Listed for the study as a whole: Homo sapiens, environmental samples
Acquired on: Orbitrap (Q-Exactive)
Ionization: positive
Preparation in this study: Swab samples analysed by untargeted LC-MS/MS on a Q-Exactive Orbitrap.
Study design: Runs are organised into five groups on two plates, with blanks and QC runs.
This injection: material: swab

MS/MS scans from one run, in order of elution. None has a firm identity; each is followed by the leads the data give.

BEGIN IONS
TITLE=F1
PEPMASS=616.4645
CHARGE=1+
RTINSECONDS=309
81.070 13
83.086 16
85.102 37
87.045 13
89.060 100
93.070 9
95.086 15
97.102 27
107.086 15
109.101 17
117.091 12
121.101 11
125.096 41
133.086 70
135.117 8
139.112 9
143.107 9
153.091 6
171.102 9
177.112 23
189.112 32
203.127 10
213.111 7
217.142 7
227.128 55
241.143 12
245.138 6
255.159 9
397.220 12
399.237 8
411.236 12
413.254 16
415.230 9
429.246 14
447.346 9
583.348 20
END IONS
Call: Ion C30H66NO11+, likely [M+NH4]+ of C30H62O11; structure open. This scan alone may not settle the call.
Ranked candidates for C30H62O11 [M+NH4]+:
- 0.31 CCCCCCCCCCOCCOCCOCCOCCOCCOCCOCCOCCOCCOCCO
- 0.69 none of these
Fragment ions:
- 81.070 C6H9+
- 83.086 C6H11+
- 85.102 C6H13+
- 87.045 C4H7O2+
- 89.060 C4H9O2+
- 93.070 C7H9+
- 95.086 C7H11+
- 97.102 C7H13+
- 107.086 C8H11+
- 109.101 C8H13+
- 117.091 C6H13O2+
- 121.101 C9H13+
- 125.096 C8H13O+
- 133.086 C6H13O3+
- 135.117 C10H15+
- 139.112 C9H15O+
- 143.107 C8H15O2+
- 153.091 C9H13O2+
- 171.102 C9H15O3+
- 177.112 C8H17O4+
- 189.112 C9H17O4+
- 203.127 C10H19O4+
- 213.111 C11H17O4+
- 217.142 C11H21O4+
- 227.128 C12H19O4+
- 241.143 C13H21O4+
- 245.138 C12H21O5+
- 255.159 C14H23O4+

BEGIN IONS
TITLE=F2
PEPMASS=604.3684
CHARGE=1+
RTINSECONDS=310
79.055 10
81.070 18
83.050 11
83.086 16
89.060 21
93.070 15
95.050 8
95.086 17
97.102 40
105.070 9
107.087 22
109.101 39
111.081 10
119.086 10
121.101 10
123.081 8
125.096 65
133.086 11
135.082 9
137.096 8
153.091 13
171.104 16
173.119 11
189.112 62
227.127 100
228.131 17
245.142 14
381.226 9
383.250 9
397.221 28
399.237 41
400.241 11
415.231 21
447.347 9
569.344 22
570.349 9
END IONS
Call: Ion formula probably C30H54NO11+.
Fragment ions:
- 79.055 C6H7+
- 81.070 C6H9+
- 83.050 C5H7O+
- 83.086 C6H11+
- 89.060 C4H9O2+
- 93.070 C7H9+
- 95.050 C6H7O+
- 95.086 C7H11+
- 97.102 C7H13+
- 105.070 C8H9+
- 109.101 C8H13+
- 111.081 C7H11O+
- 119.086 C9H11+
- 121.101 C9H13+
- 123.081 C8H11O+
- 125.096 C8H13O+
- 133.086 C6H13O3+
- 137.096 C9H13O+
- 153.091 C9H13O2+
- 171.104 C12H13N+•
- 173.119 C12H15N+•
- 189.112 C9H17O4+
- 227.127 C12H19O4+
- 245.142 C15H19NO2+•
- 381.226 C21H33O6+
- 397.221 C21H33O7+
- 399.237 C21H35O7+
- 415.231 C21H35O8+ (C9H19NO3 lost)
- 447.347 C28H47O4+ (C2H7NO7 lost)

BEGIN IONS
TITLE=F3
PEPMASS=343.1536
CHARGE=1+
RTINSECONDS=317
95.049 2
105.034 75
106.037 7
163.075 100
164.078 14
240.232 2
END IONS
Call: [M+H]+ of C20H22O5; best candidate, uncertain: Di(propylene glycol) dibenzoate, CC(COCC(C)OC(=O)c1ccccc1)OC(=O)c1ccccc1.
Ranked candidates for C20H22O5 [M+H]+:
- 0.61 Di(propylene glycol) dibenzoate, CC(COCC(C)OC(=O)c1ccccc1)OC(=O)c1ccccc1
- 0.11 2-(2-benzoyloxypropoxy)propyl benzoate, CC(COC(=O)c1ccccc1)OCC(C)OC(=O)c1ccccc1
- 0.10 3-(3-benzoyloxypropoxy)propyl benzoate, O=C(OCCCOCCCOC(=O)c1ccccc1)c1ccccc1
- 0.09 2-(1-benzoyloxypropan-2-yloxy)propyl benzoate, CC(COC(=O)c1ccccc1)OC(C)COC(=O)c1ccccc1
- 0.09 none of these
Fragment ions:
- 105.034 C7H5O+
- 163.075 C10H11O2+ (C10H12O3 lost)

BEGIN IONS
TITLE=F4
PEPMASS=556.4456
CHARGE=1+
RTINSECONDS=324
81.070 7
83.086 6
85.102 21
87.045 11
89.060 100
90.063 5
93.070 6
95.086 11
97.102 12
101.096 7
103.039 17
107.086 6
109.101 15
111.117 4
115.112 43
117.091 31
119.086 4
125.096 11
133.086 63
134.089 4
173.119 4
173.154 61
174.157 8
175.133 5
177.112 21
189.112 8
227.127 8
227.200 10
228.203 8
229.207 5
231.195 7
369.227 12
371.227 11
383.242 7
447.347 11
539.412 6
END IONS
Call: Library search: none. Formula: undetermined. Small ions: 133.086 C6H13O3+, 125.096 C8H13O+, 117.091 C6H13O2+, 115.112 C7H15O+, 109.101 C8H13+, 107.086 C8H11+, 103.039 C4H7O3+, 101.096 C6H13O+, 97.102 C7H13+, 95.086 C7H11+, 93.070 C7H9+, 89.060 C4H9O2+, 87.045 C4H7O2+, 85.102 C6H13+, 83.086 C6H11+, 81.070 C6H9+. Often a marker: 133.086 (polyethylene glycol unit), 89.060 (polyethylene glycol unit); isomers are possible.

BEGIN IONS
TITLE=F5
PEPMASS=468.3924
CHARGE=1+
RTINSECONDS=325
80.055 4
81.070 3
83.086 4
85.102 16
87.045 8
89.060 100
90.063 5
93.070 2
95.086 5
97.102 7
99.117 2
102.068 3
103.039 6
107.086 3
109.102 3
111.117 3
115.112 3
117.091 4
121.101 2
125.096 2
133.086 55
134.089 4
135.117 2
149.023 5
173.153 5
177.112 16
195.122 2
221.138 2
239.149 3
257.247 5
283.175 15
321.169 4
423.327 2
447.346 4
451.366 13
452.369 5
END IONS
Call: Ion C24H54NO7+, likely [M+NH4]+ of C24H50O7; structure open. Class: Organooxygen compounds.
Ranked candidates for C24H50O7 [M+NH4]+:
- 0.38 Hexaethylene glycol monododecyl ether, CCCCCCCCCCCCOCCOCCOCCOCCOCCOCCO
- 0.05 CCCCCCCCCCC(C)OCCOCCOCCOCCOCCOCCO (in silico)
- 0.57 none of these
Fragment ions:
- 85.102 C6H13+
- 87.045 C4H7O2+
- 95.086 C7H11+
- 97.102 C7H13+
- 103.039 C4H7O3+
- 117.091 C6H13O2+
- 173.153 C10H21O2+
- 257.247 C16H33O2+
- 283.175 C12H27O7+ (C12H27N lost)

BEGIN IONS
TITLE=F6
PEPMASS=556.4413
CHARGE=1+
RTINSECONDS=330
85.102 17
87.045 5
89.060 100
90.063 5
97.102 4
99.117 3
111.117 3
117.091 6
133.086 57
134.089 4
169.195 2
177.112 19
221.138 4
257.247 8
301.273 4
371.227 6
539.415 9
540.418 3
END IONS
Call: [M+NH4]+ of C28H58O9; a weak lead is Octaethylene glycol monododecyl ether, CCCCCCCCCCCCOCCOCCOCCOCCOCCOCCOCCOCCO or something close to it.
Ranked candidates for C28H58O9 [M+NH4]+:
- 0.58 Octaethylene glycol monododecyl ether, CCCCCCCCCCCCOCCOCCOCCOCCOCCOCCOCCOCCO
- 0.42 none of these
Fragment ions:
- 85.102 C6H13+
- 87.045 C4H7O2+
- 89.060 C4H9O2+
- 97.102 C7H13+
- 117.091 C6H13O2+
- 133.086 C6H13O3+
- 177.112 C8H17O4+
- 257.247 C16H33O2+
- 301.273 C18H37O3+
- 371.227 C16H35O9+ (C12H27N lost)
- 539.415 C28H59O9+ (NH3 lost)

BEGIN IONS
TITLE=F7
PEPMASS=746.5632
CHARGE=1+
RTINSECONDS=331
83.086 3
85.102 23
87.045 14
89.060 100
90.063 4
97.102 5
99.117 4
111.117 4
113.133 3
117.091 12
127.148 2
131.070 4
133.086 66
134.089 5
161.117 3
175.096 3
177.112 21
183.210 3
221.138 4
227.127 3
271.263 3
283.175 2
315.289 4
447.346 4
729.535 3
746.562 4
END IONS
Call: [M+NH4]+ of C37H76O13; a weak lead is CCCCCCCCCCCCCOCCOCCOCCOCCOCCOCCOCCOCCOCCOCCOCCOCCO or something close to it.
Ranked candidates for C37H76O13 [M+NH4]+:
- 0.37 CCCCCCCCCCCCCOCCOCCOCCOCCOCCOCCOCCOCCOCCOCCOCCOCCO
- 0.04 CC(C)CCCCCCCCCCOCCOCCOCCOCCOCCOCCOCCOCCOCCOCCOCCOCCO
- 0.59 none of these
Fragment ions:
- 85.102 C6H13+
- 87.045 C4H7O2+
- 89.060 C4H9O2+
- 97.102 C7H13+
- 99.117 C7H15+
- 117.091 C6H13O2+
- 133.086 C6H13O3+
- 177.112 C8H17O4+
- 221.138 C10H21O5+
- 746.562 C37H80NO13+ precursor

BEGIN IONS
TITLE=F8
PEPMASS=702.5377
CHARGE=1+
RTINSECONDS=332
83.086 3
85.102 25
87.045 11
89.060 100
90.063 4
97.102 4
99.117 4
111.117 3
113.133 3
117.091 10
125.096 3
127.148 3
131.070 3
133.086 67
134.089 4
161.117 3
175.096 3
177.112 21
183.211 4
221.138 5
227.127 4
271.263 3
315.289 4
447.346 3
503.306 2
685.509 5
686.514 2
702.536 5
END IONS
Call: Ion C35H76NO12+, likely [M+NH4]+ of C35H72O12; structure open.
Ranked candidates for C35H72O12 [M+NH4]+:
- 0.47 CCCCCCCCCCCCCOCCOCCOCCOCCOCCOCCOCCOCCOCCOCCOCCO
- 0.04 CC(C)CCCCCCCCCCOCCOCCOCCOCCOCCOCCOCCOCCOCCOCCOCCO
- 0.49 none of these
Fragment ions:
- 85.102 C6H13+
- 87.045 C4H7O2+
- 89.060 C4H9O2+
- 97.102 C7H13+
- 117.091 C6H13O2+
- 133.086 C6H13O3+
- 177.112 C8H17O4+
- 221.138 C10H21O5+
- 685.509 C35H73O12+ (NH3 lost)
- 702.536 C35H76NO12+ precursor

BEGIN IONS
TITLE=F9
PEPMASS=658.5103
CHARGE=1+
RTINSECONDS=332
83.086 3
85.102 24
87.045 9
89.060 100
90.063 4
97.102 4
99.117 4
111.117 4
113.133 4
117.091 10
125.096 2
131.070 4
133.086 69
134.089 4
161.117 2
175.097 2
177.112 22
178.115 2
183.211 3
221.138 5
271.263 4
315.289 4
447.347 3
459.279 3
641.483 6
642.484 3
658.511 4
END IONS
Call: [M+NH4]+ of C33H68O11; a weak lead is C13-Alcohol-10-ethoxylate, CCCCCCCCCCCCCOCCOCCOCCOCCOCCOCCOCCOCCOCCOCCO or something close to it.
Ranked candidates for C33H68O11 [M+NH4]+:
- 0.41 C13-Alcohol-10-ethoxylate, CCCCCCCCCCCCCOCCOCCOCCOCCOCCOCCOCCOCCOCCOCCO
- 0.05 CC(C)CCCCCCCCCCOCCOCCOCCOCCOCCOCCOCCOCCOCCOCCO
- 0.54 none of these
Fragment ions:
- 85.102 C6H13+
- 87.045 C4H7O2+
- 89.060 C4H9O2+
- 97.102 C7H13+
- 117.091 C6H13O2+
- 133.086 C6H13O3+
- 177.112 C8H17O4+
- 221.138 C10H21O5+
- 641.483 C33H69O11+ (NH3 lost)
- 658.511 C33H72NO11+ precursor

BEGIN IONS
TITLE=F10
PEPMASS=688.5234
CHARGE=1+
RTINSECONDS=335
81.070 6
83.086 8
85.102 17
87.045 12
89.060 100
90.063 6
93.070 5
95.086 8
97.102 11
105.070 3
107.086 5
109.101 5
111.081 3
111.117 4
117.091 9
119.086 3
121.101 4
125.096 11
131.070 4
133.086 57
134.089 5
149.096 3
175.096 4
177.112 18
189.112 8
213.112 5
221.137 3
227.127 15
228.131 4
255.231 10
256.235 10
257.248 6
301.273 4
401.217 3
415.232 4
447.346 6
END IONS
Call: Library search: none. Formula: undetermined. Small ions: 133.086 C6H13O3+, 125.096 C8H13O+, 117.091 C6H13O2+, 109.101 C8H13+, 107.086 C8H11+, 97.102 C7H13+, 95.086 C7H11+, 89.060 C4H9O2+, 87.045 C4H7O2+, 85.102 C6H13+, 83.086 C6H11+, 81.070 C6H9+. Often a marker: 133.086 (polyethylene glycol unit), 89.060 (polyethylene glycol unit); isomers are possible.

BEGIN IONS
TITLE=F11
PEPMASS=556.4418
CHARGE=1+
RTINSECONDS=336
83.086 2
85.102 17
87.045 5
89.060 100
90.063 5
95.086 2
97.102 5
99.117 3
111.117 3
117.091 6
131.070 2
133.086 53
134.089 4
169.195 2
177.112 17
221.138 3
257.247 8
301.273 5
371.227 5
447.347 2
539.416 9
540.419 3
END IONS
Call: [M+NH4]+ of C28H58O9; a weak lead is Octaethylene glycol monododecyl ether, CCCCCCCCCCCCOCCOCCOCCOCCOCCOCCOCCOCCO or something close to it.
Ranked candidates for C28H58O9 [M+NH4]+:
- 0.58 Octaethylene glycol monododecyl ether, CCCCCCCCCCCCOCCOCCOCCOCCOCCOCCOCCOCCO
- 0.42 none of these
Fragment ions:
- 85.102 C6H13+
- 87.045 C4H7O2+
- 89.060 C4H9O2+
- 97.102 C7H13+
- 117.091 C6H13O2+
- 133.086 C6H13O3+
- 177.112 C8H17O4+
- 257.247 C16H33O2+
- 301.273 C18H37O3+
- 371.227 C16H35O9+ (C12H27N lost)
- 539.416 C28H59O9+ (NH3 lost)

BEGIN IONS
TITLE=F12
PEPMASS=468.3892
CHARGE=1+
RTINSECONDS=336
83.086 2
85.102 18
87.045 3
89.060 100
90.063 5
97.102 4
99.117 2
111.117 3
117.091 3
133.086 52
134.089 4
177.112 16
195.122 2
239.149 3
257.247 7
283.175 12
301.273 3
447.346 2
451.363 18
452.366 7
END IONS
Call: Ion C24H54NO7+, likely [M+NH4]+ of C24H50O7; structure open.
Ranked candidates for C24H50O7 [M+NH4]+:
- 0.38 Hexaethylene glycol monododecyl ether, CCCCCCCCCCCCOCCOCCOCCOCCOCCOCCO
- 0.05 CCCCCCCCCCC(C)OCCOCCOCCOCCOCCOCCO (in silico)
- 0.57 none of these
Fragment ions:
- 85.102 C6H13+
- 257.247 C16H33O2+
- 283.175 C12H27O7+ (C12H27N lost)
- 451.363 C24H51O7+ (NH3 lost)

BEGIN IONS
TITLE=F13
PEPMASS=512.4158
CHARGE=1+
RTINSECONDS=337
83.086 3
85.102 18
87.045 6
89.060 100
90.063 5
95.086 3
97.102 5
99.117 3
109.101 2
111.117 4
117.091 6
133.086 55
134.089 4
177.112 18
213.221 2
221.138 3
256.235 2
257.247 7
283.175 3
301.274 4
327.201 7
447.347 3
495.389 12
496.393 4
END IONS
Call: [M+NH4]+ of C26H54O8; a weak lead is Dodecylheptaglycol, CCCCCCCCCCCCOCCOCCOCCOCCOCCOCCOCCO or something close to it. Class: Organooxygen compounds.
Ranked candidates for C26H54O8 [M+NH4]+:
- 0.70 Dodecylheptaglycol, CCCCCCCCCCCCOCCOCCOCCOCCOCCOCCOCCO
- 0.30 none of these
Fragment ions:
- 85.102 C6H13+
- 87.045 C4H7O2+
- 89.060 C4H9O2+
- 97.102 C7H13+
- 117.091 C6H13O2+
- 133.086 C6H13O3+
- 177.112 C8H17O4+
- 257.247 C16H33O2+
- 327.201 C14H31O8+ (C12H27N lost)
- 495.389 C26H55O8+ (NH3 lost)

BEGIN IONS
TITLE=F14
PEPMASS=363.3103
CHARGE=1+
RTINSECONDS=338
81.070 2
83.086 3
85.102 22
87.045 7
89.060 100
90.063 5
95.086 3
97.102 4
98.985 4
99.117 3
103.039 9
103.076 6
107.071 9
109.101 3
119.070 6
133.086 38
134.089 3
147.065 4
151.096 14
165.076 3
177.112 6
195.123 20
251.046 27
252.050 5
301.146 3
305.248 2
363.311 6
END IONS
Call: [M+H]+ of C20H42O5; a weak lead is 3,6,9,12-Tetraoxatetracosan-1-ol, CCCCCCCCCCCCOCCOCCOCCOCCO or something close to it.
Ranked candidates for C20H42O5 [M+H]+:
- 0.29 3,6,9,12-Tetraoxatetracosan-1-ol, CCCCCCCCCCCCOCCOCCOCCOCCO
- 0.03 2-[2-[2-[2-(3-methylundecoxy)ethoxy]ethoxy]ethoxy]ethanol, CCCCCCCCC(C)CCOCCOCCOCCOCCO
- 0.68 none of these
Fragment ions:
- 85.102 C6H13+
- 87.045 C4H7O2+
- 97.102 C7H13+
- 103.039 C4H7O3+
- 103.076 C5H11O2+
- 107.071 C4H11O3+
- 119.070 C5H11O3+
- 151.096 C6H15O4+
- 195.123 C8H19O5+ (C12H24 lost)
- 363.311 C20H43O5+ precursor

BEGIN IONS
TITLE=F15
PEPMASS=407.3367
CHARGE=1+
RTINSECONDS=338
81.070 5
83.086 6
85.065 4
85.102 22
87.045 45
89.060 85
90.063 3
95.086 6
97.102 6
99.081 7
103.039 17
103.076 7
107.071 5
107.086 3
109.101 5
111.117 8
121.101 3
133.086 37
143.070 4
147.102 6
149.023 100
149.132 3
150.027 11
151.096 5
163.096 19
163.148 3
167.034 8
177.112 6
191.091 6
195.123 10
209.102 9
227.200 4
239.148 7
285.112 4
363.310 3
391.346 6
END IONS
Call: Ion C22H47O6+, likely [M+H]+ of C22H46O6; structure open.
Ranked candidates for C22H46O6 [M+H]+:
- 0.10 Laureth-5, CCCCCCCCCCCCOCCOCCOCCOCCOCCO
- 0.90 none of these
Fragment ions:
- 81.070 C6H9+
- 83.086 C6H11+
- 85.065 C5H9O+
- 85.102 C6H13+
- 87.045 C4H7O2+
- 95.086 C7H11+
- 97.102 C7H13+
- 99.081 C6H11O+
- 103.039 C4H7O3+
- 103.076 C5H11O2+
- 107.071 C4H11O3+
- 109.101 C8H13+
- 111.117 C8H15+
- 143.070 C7H11O3+
- 147.102 C7H15O3+
- 151.096 C6H15O4+
- 163.096 C7H15O4+
- 191.091 C8H15O5+
- 195.123 C8H19O5+
- 209.102 C8H17O6+ (C14H30 lost)
- 239.148 C10H23O6+ (C12H24 lost)

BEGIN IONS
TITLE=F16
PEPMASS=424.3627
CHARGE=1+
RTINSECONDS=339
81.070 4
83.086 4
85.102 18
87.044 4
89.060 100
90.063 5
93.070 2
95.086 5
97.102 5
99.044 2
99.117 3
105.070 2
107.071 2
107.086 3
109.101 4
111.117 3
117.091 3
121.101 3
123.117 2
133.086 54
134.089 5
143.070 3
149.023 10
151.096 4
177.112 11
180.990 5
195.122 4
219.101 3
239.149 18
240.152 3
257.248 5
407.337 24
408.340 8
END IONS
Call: Likely Laureth-5, CCCCCCCCCCCCOCCOCCOCCOCCOCCO or a close isomer (C22H46O6, [M+NH4]+).
Ranked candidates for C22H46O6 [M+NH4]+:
- 0.72 Laureth-5, CCCCCCCCCCCCOCCOCCOCCOCCOCCO
- 0.28 none of these
Fragment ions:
- 81.070 C6H9+
- 85.102 C6H13+
- 95.086 C7H11+
- 97.102 C7H13+
- 109.101 C8H13+
- 239.149 C10H23O6+ (C12H27N lost)
- 407.337 C22H47O6+ (NH3 lost)
